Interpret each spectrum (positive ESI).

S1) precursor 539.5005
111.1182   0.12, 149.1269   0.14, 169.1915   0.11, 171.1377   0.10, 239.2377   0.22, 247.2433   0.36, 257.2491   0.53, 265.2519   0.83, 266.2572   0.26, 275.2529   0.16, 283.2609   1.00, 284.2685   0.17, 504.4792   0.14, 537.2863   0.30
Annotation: Ion formula C34H67O4+; adduct and structure open. This scan alone may not settle the call. Elutes at 7.9 min.

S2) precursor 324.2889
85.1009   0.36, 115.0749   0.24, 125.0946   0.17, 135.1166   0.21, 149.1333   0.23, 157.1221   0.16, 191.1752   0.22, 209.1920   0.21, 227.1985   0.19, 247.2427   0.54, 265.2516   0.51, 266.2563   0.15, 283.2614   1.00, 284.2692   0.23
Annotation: Ion formula C20H38NO2+; adduct and structure open. This scan alone may not settle the call. Estimated probability 0.94. Elutes at 8.0 min.
Peaks: 283.2614 = C18H35O2+ (loss of C2H3N); 265.2516 = C18H33O+ (loss of C2H5NO); 227.1985 = C14H27O2+ (loss of C6H11N); 157.1221 = C9H17O2+ (loss of C11H21N); 135.1166 = C10H15+ (loss of C10H23NO2); 115.0749 = C6H11O2+; 85.1009 = C6H13+

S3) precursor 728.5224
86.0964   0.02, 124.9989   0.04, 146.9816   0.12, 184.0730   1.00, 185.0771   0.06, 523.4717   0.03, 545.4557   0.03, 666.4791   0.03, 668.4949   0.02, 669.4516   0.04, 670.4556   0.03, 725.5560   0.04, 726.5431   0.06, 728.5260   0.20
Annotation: Ion C40H75NO8P+, likely [M+H]+ of C40H74NO8P; structure open. Class: Glycerophospholipids. Estimated probability 0.89. Elutes at 8.0 min.
Peaks: 728.5260 = C40H75NO8P+ (precursor); 184.0730 = C5H15NO4P+

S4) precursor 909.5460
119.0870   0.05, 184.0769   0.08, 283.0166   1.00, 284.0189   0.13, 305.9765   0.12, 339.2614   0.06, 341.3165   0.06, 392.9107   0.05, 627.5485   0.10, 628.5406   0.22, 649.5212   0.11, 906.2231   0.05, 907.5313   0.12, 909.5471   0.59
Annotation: Ion C47H83NaO13P+, likely [M+Na]+ of C47H83O13P; structure open. Class: Glycerophospholipids. Estimated probability 0.74. Elutes at 8.5 min.
Peaks: 909.5471 = C47H83NaO13P+ (precursor); 649.5212 = C36H73O9+; 283.0166 = C6H13NaO9P+

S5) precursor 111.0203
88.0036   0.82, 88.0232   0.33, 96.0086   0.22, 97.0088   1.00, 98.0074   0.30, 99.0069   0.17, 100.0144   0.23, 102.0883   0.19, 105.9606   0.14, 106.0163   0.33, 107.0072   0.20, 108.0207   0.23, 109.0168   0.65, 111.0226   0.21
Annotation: Small ions: 96.0086 C4H2NO2+. No confident formula. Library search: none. Elutes at 8.6 min.

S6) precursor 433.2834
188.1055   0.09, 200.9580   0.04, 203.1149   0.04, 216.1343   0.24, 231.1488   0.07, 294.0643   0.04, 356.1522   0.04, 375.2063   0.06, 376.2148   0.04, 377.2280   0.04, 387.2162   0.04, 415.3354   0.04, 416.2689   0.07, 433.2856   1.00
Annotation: Tentative composition C28H37N2O2+. Elutes at 8.6 min.

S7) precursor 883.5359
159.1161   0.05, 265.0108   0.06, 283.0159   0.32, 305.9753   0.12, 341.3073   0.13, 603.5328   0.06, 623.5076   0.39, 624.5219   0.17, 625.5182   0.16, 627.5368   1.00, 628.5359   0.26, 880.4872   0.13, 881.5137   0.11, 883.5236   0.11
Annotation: Tentative composition C55H71N4O6+. The call may need more than this one scan. Elutes at 8.8 min.

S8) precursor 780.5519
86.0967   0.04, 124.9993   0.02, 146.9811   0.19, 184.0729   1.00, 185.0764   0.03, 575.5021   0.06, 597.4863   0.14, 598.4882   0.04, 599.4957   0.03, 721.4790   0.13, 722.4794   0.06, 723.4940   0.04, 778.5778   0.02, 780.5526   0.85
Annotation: Tentative composition C42H80NNaO8P+. Class: Glycerophospholipids. Estimated probability 0.62. Elutes at 9.0 min.
Peaks: 780.5526 = C42H80NNaO8P+ (precursor); 721.4790 = C39H71NaO8P+ (loss of C3H9N); 146.9811 = C2H5NaO4P+; 86.0967 = C5H12N+

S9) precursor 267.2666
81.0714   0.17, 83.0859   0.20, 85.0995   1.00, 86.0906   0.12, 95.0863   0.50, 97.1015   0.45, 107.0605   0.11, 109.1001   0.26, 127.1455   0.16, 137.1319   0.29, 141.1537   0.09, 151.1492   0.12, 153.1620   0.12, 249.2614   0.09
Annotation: Small ions: 137.1319 C10H17+, 109.1001 C8H13+, 97.1015 C7H13+, 83.0859 C6H11+. No confident formula. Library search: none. Elutes at 9.0 min.

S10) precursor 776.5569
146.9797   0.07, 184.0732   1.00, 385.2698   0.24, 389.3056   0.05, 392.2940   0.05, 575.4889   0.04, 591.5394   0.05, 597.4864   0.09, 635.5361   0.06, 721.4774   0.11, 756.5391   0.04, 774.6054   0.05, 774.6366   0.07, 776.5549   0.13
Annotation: Tentative composition C45H79NO7P+. Class: Glycerophospholipids. Estimated probability 0.89. Elutes at 9.3 min.
Peaks: 776.5549 = C45H79NO7P+ (precursor); 635.5361 = C43H71O3+ (loss of C2H8NO4P); 392.2940 = C27H38NO+; 184.0732 = C5H15NO4P+

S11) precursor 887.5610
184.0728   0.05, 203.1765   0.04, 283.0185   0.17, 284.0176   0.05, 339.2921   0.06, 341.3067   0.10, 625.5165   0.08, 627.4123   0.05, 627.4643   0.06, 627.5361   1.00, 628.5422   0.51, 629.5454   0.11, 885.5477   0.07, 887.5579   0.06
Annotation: Tentative composition C47H84O13P+. This scan alone may not settle the call. Estimated probability 0.68. Elutes at 9.7 min.
Peaks: 887.5579 = C47H84O13P+ (precursor); 628.5422 = C41H72O4+•; 627.5361 = C41H71O4+; 283.0185 = C8H12O9P+

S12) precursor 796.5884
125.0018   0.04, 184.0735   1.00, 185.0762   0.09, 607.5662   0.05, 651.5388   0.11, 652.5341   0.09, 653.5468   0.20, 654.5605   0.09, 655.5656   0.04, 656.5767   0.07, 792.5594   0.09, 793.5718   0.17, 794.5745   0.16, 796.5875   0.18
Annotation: Tentative composition C45H83NO8P+. This scan alone may not settle the call. Estimated probability 0.61. Elutes at 9.8 min.
Peaks: 796.5875 = C45H83NO8P+ (precursor); 184.0735 = C5H15NO4P+

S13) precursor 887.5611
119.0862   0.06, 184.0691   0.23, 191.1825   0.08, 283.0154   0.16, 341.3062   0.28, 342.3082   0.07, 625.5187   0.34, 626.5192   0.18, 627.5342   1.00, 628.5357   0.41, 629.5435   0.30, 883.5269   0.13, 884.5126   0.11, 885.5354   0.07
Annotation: Likely the lipid PI 38:4 (C47H83O13P, [M+H]+). Estimated probability 0.81. Elutes at 10.2 min.
Peaks: 627.5342 = C41H71O4+; 625.5187 = C41H69O4+; 283.0154 = C15H8O4P+

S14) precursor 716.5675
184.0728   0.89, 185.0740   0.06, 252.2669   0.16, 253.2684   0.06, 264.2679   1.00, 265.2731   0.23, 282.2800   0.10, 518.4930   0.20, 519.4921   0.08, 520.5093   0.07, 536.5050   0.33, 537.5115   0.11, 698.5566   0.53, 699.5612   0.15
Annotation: Precursor loses H2O to 698.5566, C6H12O6 to 536.5050. No confident formula. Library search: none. Elutes at 10.4 min.

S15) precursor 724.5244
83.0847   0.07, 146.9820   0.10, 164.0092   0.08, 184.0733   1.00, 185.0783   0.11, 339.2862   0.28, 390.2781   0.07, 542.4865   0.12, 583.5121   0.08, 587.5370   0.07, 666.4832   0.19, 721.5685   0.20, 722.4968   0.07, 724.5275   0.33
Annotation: Tentative composition C41H75NO7P+. Class: Glycerophospholipids. Estimated probability 0.80. Elutes at 10.5 min.
Peaks: 724.5275 = C41H75NO7P+ (precursor); 666.4832 = C38H69NO6P+ (loss of C3H6O); 587.5370 = C39H71O3+ (loss of C2H4NO4P); 390.2781 = C27H36NO+; 339.2862 = C21H39O3+; 184.0733 = C5H15NO4P+; 164.0092 = C4H7NO4P+; 83.0847 = C6H11+

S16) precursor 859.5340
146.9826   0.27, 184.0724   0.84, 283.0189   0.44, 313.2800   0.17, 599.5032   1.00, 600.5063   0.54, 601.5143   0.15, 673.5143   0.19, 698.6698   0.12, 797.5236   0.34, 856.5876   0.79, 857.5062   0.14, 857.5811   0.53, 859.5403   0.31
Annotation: No confident formula. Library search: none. Elutes at 10.6 min.

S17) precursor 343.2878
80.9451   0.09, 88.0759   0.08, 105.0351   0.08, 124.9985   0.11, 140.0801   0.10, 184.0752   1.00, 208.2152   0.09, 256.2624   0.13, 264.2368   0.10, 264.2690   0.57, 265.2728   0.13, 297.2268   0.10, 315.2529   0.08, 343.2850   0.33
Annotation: Small ions: 88.0759 C4H10NO+. No confident formula. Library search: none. Elutes at 10.7 min.

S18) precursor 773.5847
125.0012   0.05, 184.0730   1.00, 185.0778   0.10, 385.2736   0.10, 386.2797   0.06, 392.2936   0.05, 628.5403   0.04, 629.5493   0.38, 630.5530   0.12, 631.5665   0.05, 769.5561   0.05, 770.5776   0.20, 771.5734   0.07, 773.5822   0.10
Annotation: Tentative composition C43H83NO8P+. Elutes at 10.9 min.

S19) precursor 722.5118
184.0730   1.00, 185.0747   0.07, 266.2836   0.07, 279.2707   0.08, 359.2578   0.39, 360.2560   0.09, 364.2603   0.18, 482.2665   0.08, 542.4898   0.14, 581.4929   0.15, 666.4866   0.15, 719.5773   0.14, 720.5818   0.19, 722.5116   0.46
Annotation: Tentative composition C41H73NO7P+. Class: Glycerophospholipids. Estimated probability 0.89. Elutes at 10.9 min.
Peaks: 722.5116 = C41H73NO7P+ (precursor); 666.4866 = C38H69NO6P+ (loss of C3H4O); 581.4929 = C39H65O3+ (loss of C2H8NO4P); 542.4898 = C36H64NO2+ (loss of C5H9O5P); 482.2665 = C25H41NO6P+; 359.2578 = C23H35O3+; 266.2836 = C18H36N+; 184.0730 = C5H15NO4P+

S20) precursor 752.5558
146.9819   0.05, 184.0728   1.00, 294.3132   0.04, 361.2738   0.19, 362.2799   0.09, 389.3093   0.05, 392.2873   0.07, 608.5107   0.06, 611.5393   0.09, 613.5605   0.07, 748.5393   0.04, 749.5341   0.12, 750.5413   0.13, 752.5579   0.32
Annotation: Ion formula C43H79NO7P+; adduct and structure open. Class: Glycerophospholipids. This scan alone may not settle the call. Estimated probability 0.92. Elutes at 11.0 min.
Peaks: 752.5579 = C43H79NO7P+ (precursor); 611.5393 = C41H71O3+ (loss of C2H8NO4P); 361.2738 = C23H37O3+; 184.0728 = C5H15NO4P+

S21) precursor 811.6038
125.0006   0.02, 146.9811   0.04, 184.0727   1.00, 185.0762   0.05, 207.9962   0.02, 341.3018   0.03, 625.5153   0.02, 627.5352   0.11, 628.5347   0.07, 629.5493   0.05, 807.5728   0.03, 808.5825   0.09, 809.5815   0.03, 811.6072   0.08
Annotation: Lipid PC 38:4 (C46H84NO8P, [M+H]+); chains and positions are not fixed. The selected precursor is its M+1 isotope peak. Estimated probability 0.91. Elutes at 11.1 min.

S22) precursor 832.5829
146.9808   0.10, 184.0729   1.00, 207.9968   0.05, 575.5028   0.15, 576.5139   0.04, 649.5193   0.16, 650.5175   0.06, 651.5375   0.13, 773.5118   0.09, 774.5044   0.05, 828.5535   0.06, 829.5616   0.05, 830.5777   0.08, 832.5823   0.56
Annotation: Likely the lipid PC 40:7 (C48H82NO8P, [M+H]+). Estimated probability 0.87. Elutes at 11.2 min.
Peaks: 832.5823 = C48H83NO8P+ (precursor); 774.5044 = C44H73NO8P+ (loss of C4H10); 773.5118 = C45H74O8P+ (loss of C3H9N); 575.5028 = C37H67O4+; 184.0729 = C5H15NO4P+

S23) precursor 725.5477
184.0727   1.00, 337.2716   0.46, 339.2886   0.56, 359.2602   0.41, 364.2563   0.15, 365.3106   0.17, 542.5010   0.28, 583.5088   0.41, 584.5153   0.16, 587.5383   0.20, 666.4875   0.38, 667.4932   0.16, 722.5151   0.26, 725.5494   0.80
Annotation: No confident formula. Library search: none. Elutes at 11.2 min.

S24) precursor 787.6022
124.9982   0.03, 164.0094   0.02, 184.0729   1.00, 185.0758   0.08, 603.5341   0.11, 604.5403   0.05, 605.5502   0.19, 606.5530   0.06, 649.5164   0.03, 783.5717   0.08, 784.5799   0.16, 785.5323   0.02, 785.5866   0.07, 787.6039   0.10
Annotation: Ion formula C44H85NO8P+; adduct and structure open. Class: Glycerophospholipids. The selected precursor is its M+1 isotope peak. Estimated probability 0.96. Elutes at 11.5 min.

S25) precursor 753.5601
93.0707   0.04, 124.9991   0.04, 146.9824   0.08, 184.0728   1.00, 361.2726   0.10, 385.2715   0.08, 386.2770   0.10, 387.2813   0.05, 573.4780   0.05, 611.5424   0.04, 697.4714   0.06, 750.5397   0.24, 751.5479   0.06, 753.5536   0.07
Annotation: Tentative composition C43H79NO7P+. The selected precursor is its M+1 isotope peak. Estimated probability 0.64. Elutes at 11.5 min.

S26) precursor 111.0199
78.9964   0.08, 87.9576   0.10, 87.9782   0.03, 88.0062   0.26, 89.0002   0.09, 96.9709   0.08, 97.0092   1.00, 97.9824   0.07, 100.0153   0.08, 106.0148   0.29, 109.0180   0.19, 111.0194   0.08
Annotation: Tentative composition C2H8O3P+. This scan alone may not settle the call. Elutes at 11.6 min.

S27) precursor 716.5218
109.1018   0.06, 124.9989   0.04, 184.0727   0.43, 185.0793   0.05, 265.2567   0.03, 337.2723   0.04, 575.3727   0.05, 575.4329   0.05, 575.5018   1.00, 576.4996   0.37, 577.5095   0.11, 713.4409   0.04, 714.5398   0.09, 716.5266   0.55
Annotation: Precursor loses C2H8NO4P to 575.5018. Small ions: 109.1018 C8H13+. No confident formula. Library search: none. Elutes at 11.7 min.

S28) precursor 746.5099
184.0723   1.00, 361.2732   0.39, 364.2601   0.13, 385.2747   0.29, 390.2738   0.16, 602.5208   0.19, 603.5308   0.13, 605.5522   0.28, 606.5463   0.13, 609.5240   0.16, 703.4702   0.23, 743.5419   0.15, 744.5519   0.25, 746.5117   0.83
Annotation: Tentative composition C43H73NO7P+. Class: Glycerophospholipids. Estimated probability 0.77. Elutes at 12.1 min.
Peaks: 746.5117 = C43H73NO7P+ (precursor); 703.4702 = C41H68O7P+ (loss of C2H5N); 609.5240 = C41H69O3+ (loss of C2H4NO4P); 605.5522 = C42H71NO+•; 603.5308 = C39H71O4+ (loss of C4H2NO3P); 602.5208 = C39H70O4+•; 390.2738 = C20H41NO4P+; 361.2732 = C23H37O3+; 184.0723 = C5H15NO4P+

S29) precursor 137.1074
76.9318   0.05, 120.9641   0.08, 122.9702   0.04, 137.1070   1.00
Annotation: Tentative composition C8H13N2+. This scan alone may not settle the call. Elutes at 12.6 min.

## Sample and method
Organism or sample type: Mus musculus
Acquired on: Bruker impact HD (Q-TOF)
Preparation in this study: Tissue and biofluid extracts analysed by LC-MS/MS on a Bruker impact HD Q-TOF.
Sample: time: embryonic day 17.5
Dataset: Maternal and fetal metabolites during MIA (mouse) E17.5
Keywords: Microbiome, pregnancy, fetomaternal
Accession: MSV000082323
